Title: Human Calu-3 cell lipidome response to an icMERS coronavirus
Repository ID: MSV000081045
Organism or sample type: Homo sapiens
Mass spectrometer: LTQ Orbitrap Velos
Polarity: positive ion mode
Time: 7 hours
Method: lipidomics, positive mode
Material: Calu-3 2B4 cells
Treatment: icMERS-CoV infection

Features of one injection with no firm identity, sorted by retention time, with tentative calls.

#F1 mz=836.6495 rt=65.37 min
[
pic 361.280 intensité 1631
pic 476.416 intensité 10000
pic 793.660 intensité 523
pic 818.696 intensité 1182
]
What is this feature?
Ion formula C49H91NO7P+; adduct and structure open. A better scan would help confirm this. Confidence 0.96.

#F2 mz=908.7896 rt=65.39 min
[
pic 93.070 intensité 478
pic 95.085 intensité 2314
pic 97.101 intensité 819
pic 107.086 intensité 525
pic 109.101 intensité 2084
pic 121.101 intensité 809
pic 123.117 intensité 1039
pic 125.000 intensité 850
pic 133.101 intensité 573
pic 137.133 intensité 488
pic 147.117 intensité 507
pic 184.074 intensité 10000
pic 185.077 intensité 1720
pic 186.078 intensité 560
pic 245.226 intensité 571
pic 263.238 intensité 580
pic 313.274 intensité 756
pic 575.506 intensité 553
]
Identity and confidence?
Low-mass fragments fit 147.117 C11H15+, 133.101 C10H13+, 123.117 C9H15+, 121.101 C9H13+, 109.101 C8H13+, 107.086 C8H11+, 97.101 C7H13+, 95.085 C7H11+.

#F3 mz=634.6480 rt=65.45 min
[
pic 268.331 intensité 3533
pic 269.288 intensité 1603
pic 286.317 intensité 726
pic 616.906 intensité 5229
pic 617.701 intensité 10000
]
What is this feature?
Best ion formula, uncertain: C42H84NO2+. Much of the strong signal is not assigned to this ion.

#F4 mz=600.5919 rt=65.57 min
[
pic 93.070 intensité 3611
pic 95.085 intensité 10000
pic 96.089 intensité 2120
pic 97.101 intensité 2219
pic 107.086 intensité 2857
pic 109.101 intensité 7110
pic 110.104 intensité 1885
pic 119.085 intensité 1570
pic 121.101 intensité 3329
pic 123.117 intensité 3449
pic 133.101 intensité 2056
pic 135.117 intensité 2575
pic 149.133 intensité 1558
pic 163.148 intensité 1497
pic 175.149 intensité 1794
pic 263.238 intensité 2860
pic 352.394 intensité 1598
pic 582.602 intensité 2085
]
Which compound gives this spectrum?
Best ion formula, uncertain: C37H78NO4+. A better scan would help confirm this. Confidence 0.75.
Annotated peaks: 352.394: C24H50N+ | 263.238: C18H31O+ | 175.149: C13H19+ | 163.148: C12H19+ | 149.133: C11H17+ | 135.117: C10H15+ | 133.101: C10H13+ | 123.117: C9H15+ | 121.101: C9H13+ | 119.085: C9H11+ | 109.101: C8H13+ | 107.086: C8H11+ | 97.101: C7H13+ | 95.085: C7H11+ | 93.070: C7H9+

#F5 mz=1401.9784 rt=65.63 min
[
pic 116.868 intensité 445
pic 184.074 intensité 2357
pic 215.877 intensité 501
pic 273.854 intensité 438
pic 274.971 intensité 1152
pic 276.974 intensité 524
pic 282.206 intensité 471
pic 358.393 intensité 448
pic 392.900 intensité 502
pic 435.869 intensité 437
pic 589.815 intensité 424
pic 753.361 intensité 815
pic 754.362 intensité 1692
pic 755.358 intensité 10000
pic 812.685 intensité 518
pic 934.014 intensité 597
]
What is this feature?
Best ion formula, uncertain: C77H143O17P2+. Another ion of the same compound would help confirm this. Much of the strong signal is not assigned to this ion.

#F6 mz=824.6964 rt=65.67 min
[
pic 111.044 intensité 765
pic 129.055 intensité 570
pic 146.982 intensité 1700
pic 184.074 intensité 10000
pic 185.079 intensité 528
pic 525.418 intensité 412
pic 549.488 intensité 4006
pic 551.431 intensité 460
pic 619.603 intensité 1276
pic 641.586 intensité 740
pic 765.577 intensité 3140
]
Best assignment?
Low-mass fragments fit 129.055 C6H9O3+, 111.044 C6H7O2+.

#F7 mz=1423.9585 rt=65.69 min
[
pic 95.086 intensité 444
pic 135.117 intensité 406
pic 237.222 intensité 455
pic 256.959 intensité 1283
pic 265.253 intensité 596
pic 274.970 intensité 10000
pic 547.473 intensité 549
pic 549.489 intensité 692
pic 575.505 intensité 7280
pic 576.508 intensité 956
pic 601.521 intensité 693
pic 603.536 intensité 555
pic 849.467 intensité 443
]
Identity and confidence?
Tentatively the lipid CL 68:4 (C77H142O17P2, [M+Na]+). Confidence 0.53.
Annotated peaks: 274.970: C3H10NaO9P2+ | 265.253: C18H33O+ | 256.959: C3H8NaO8P2+ | 237.222: C16H29O+ | 135.117: C10H15+ | 95.086: C7H11+

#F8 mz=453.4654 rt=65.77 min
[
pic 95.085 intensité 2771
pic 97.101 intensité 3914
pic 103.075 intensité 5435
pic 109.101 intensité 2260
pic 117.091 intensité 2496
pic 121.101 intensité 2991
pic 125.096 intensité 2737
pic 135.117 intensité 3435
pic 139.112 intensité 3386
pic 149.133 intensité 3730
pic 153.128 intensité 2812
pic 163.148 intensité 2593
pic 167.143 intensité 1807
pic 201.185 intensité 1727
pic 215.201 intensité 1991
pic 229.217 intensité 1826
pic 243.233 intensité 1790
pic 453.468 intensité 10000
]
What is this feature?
[M+H]+ of C30H60O2; a weak lead is methyl nonacosanoate, CCCCCCCCCCCCCCCCCCCCCCCCCCCCC(=O)OC or something close to it. Confidence 0.51.
Structure candidates for C30H60O2 [M+H]+, most likely first: methyl nonacosanoate, CCCCCCCCCCCCCCCCCCCCCCCCCCCCC(=O)OC: 0.37 | ethyl octacosanoate, CCCCCCCCCCCCCCCCCCCCCCCCCCCC(=O)OCC: 0.06 | Octyl docosanoate, CCCCCCCCCCCCCCCCCCCCCC(=O)OCCCCCCCC: 0.04 | not listed: 0.53
Annotated peaks: 453.468: C30H61O2+ precursor | 243.233: C15H31O2+ | 229.217: C14H29O2+ | 215.201: C13H27O2+ | 201.185: C12H25O2+ | 167.143: C11H19O+ | 163.148: C12H19+ | 153.128: C10H17O+ | 149.133: C11H17+ | 139.112: C9H15O+ | 135.117: C10H15+ | 125.096: C8H13O+ | 121.101: C9H13+ | 117.091: C6H13O2+ | 109.101: C8H13+ | 103.075: C5H11O2+ | 97.101: C7H13+ | 95.085: C7H11+

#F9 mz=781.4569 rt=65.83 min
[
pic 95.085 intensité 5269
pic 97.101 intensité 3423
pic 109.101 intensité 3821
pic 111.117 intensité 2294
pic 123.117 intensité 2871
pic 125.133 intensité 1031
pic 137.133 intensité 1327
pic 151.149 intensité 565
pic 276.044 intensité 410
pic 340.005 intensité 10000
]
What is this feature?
Low-mass fragments fit 151.149 C11H19+, 137.133 C10H17+, 125.133 C9H17+, 123.117 C9H15+, 111.117 C8H15+, 109.101 C8H13+, 97.101 C7H13+, 95.085 C7H11+.

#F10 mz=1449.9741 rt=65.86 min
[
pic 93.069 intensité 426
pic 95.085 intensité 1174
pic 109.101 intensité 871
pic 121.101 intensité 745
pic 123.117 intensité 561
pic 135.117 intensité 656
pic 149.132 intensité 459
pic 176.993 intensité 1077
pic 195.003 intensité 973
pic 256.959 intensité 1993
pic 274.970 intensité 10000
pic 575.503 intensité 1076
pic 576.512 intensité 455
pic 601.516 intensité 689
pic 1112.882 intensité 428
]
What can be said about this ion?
Best ion formula, uncertain: C79H144NaO17P2+. Confidence 0.64.
Annotated peaks: 274.970: C3H10NaO9P2+ | 256.959: C3H8NaO8P2+ | 195.003: C3H9NaO6P+ | 176.993: C3H7NaO5P+ | 135.117: C10H15+ | 123.117: C9H15+ | 121.101: C9H13+ | 109.101: C8H13+ | 95.085: C7H11+ | 93.069: C7H9+

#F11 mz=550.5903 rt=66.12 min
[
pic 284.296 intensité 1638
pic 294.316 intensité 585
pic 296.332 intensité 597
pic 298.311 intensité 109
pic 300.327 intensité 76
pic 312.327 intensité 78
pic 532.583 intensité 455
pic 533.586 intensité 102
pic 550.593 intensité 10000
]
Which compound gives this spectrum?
Best ion formula, uncertain: C37H76NO+. A better scan would help confirm this. Confidence 0.80.
Annotated peaks: 550.593: C37H76NO+ precursor | 532.583: C37H74N+ (loss of H2O) | 312.327: C20H42NO+ | 300.327: C19H42NO+ | 298.311: C19H40NO+ | 296.332: C20H42N+ | 294.316: C20H40N+ | 284.296: C18H38NO+

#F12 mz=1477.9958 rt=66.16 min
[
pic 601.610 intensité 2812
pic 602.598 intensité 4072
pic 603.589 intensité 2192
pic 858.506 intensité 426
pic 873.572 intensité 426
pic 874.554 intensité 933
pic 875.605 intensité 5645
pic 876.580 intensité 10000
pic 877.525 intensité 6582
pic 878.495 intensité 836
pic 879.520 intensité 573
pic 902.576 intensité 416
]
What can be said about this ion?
Best ion formula, uncertain: C81H146NaO17P2+. The selected precursor is its M+2 isotope peak.

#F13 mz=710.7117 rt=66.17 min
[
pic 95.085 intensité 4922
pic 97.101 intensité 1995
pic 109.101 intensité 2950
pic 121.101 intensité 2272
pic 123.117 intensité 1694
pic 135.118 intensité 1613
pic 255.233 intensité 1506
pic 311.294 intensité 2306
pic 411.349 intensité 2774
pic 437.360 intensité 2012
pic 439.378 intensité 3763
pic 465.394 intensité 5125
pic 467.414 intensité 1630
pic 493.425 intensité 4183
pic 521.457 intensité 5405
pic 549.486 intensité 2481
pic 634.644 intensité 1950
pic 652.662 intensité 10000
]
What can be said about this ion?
Low-mass fragments fit 123.117 C9H15+, 121.101 C9H13+, 109.101 C8H13+, 97.101 C7H13+, 95.085 C7H11+.

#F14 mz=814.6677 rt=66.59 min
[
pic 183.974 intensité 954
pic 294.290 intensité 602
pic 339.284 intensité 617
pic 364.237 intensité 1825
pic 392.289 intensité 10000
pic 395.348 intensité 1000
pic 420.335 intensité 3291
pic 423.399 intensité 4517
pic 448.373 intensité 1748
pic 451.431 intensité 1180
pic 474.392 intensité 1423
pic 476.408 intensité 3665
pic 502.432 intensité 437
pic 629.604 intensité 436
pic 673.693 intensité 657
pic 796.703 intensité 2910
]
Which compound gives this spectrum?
Ion formula C47H93NO7P+; adduct and structure open. A better scan would help confirm this.

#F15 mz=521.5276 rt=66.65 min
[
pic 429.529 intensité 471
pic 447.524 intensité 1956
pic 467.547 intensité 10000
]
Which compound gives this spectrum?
Best ion formula, uncertain: C35H69O2+. Another ion of the same compound would help confirm this. Much of the strong signal is not assigned to this ion.

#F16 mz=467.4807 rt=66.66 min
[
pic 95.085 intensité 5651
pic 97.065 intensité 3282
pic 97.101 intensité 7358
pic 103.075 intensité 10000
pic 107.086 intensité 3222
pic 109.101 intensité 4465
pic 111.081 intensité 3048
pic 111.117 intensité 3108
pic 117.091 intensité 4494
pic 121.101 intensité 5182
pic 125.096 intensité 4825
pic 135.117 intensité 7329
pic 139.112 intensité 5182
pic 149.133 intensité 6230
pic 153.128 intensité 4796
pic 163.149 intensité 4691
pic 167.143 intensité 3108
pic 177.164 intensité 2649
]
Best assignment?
Likely formula C31H62O2 ([M+H]+, ion C31H63O2+). Confidence 0.76.
Structure candidates for C31H62O2 [M+H]+, most likely first: Methyl triacontanoate, CCCCCCCCCCCCCCCCCCCCCCCCCCCCCC(=O)OC: 0.12 | not listed: 0.88
Annotated peaks: 177.164: C13H21+ | 167.143: C11H19O+ | 163.149: C12H19+ | 153.128: C10H17O+ | 149.133: C11H17+ | 139.112: C9H15O+ | 135.117: C10H15+ | 125.096: C8H13O+ | 121.101: C9H13+ | 117.091: C6H13O2+ | 111.117: C8H15+ | 111.081: C7H11O+ | 109.101: C8H13+ | 107.086: C8H11+ | 103.075: C5H11O2+ | 97.101: C7H13+ | 97.065: C6H9O+ | 95.085: C7H11+

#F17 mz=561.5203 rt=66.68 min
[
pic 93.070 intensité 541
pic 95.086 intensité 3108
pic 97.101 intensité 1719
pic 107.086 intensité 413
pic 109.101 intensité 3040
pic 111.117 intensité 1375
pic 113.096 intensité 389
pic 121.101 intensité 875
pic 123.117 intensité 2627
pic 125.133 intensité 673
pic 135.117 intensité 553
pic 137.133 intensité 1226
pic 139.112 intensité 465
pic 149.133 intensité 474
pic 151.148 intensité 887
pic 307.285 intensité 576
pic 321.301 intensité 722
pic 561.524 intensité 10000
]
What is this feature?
Best ion formula, uncertain: C35H70NaO3+. Another ion of the same compound would help confirm this. Confidence 0.73.
Annotated peaks: 561.524: C35H70NaO3+ precursor | 151.148: C11H19+ | 149.133: C11H17+ | 139.112: C9H15O+ | 137.133: C10H17+ | 135.117: C10H15+ | 125.133: C9H17+ | 123.117: C9H15+ | 121.101: C9H13+ | 113.096: C7H13O+ | 111.117: C8H15+ | 109.101: C8H13+ | 107.086: C8H11+ | 97.101: C7H13+ | 95.086: C7H11+ | 93.070: C7H9+

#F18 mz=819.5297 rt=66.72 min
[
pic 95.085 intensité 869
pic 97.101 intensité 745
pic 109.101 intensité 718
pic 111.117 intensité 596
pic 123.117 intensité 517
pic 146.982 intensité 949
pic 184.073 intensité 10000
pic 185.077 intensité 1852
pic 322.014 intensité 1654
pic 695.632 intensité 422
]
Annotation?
Low-mass fragments fit 123.117 C9H15+, 111.117 C8H15+, 109.101 C8H13+, 97.101 C7H13+, 95.085 C7H11+.

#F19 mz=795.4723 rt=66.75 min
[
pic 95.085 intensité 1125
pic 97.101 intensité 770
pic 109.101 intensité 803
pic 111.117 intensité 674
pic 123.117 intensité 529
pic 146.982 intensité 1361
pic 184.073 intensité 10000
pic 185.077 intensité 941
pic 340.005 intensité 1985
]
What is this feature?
Low-mass fragments fit 123.117 C9H15+, 111.117 C8H15+, 109.101 C8H13+, 97.101 C7H13+, 95.085 C7H11+.

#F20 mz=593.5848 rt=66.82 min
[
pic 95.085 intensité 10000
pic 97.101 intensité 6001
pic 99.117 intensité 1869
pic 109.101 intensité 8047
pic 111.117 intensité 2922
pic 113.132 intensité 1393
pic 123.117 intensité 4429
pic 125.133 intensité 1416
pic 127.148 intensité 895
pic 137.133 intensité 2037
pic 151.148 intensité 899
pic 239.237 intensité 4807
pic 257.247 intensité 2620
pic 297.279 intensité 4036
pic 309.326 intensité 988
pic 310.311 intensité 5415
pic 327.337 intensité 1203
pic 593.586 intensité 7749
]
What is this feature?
Best ion formula, uncertain: C39H77O3+. A better scan would help confirm this. Confidence 0.71.
Annotated peaks: 593.586: C39H77O3+ precursor | 297.279: C19H37O2+ | 257.247: C16H33O2+ | 239.237: C16H31O+ | 151.148: C11H19+ | 137.133: C10H17+ | 127.148: C9H19+ | 125.133: C9H17+ | 123.117: C9H15+ | 113.132: C8H17+ | 111.117: C8H15+ | 109.101: C8H13+ | 99.117: C7H15+ | 97.101: C7H13+ | 95.085: C7H11+

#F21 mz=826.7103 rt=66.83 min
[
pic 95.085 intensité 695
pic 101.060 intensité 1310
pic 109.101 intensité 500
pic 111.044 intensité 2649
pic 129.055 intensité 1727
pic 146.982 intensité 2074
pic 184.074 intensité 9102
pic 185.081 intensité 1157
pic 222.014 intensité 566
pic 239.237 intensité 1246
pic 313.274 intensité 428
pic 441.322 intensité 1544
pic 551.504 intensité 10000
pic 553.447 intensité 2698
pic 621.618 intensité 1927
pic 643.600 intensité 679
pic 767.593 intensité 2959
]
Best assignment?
Low-mass fragments fit 129.055 C6H9O3+, 111.044 C6H7O2+, 95.085 C7H11+.

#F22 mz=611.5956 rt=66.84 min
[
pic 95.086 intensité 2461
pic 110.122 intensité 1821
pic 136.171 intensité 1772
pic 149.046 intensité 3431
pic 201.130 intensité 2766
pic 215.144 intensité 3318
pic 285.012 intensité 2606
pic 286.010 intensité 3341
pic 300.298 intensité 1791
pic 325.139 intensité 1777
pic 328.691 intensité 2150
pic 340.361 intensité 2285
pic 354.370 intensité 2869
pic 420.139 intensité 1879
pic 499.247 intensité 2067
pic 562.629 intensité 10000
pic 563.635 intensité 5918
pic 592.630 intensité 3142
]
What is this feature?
Ion formula C39H79O4+; adduct and structure open. A better scan would help confirm this.

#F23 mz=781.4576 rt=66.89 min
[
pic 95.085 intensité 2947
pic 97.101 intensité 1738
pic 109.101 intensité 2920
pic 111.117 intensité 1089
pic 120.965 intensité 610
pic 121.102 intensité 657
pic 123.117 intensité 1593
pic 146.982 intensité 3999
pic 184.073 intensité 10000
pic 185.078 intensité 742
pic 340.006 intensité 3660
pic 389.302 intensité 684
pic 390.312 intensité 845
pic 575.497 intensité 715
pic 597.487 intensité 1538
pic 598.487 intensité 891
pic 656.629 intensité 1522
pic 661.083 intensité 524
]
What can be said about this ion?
Low-mass fragments fit 123.117 C9H15+, 121.102 C9H13+, 111.117 C8H15+, 109.101 C8H13+, 97.101 C7H13+, 95.085 C7H11+.

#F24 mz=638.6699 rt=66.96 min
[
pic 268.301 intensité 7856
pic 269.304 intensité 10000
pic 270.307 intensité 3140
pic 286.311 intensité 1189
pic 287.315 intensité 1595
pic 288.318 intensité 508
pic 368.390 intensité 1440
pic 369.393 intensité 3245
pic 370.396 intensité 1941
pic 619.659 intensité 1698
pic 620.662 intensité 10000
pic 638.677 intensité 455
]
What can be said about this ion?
Best ion formula, uncertain: C42H86NO2+. The selected precursor is its M+2 isotope peak.

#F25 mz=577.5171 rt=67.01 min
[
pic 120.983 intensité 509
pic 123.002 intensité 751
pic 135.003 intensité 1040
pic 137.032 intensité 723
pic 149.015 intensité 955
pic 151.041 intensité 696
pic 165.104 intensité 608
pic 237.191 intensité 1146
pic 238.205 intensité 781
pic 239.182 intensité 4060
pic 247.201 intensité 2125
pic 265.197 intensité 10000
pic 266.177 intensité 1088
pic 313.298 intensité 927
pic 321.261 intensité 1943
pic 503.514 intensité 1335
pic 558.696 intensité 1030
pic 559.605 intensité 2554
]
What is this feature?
Best ion formula, uncertain: C37H69O4+. A better scan would help confirm this.
